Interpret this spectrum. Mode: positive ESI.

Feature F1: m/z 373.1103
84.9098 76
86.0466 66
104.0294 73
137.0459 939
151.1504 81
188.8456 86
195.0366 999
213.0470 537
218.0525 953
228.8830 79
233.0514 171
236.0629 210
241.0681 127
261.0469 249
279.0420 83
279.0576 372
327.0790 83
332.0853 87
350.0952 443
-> Precursor loses C5H8O4 to 241.0681. Ranked ion formulas (unconfirmed): C12H17N6O8+, score 0.52. The first would be C12H16N6O8 as [M+H]+. Assuming C12H17N6O8+: peaks explained: 332.0853 C10H14N5O8+, 279.0576 C7H11N4O8+, 261.0469 C7H9N4O7+, 236.0629 C5H10N5O6+, 218.0525 C5H8N5O5+, 137.0459 C5H5N4O+. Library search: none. RT 8.3 min. Collision energy 35.

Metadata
Instrument: Q Exactive
Study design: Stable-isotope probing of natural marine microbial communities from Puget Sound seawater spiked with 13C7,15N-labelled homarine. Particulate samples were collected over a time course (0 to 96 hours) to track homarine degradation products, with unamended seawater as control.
Material: standard mix of compounds in water
Method: HILIC positive mode DDA
Run type: standard
Sample: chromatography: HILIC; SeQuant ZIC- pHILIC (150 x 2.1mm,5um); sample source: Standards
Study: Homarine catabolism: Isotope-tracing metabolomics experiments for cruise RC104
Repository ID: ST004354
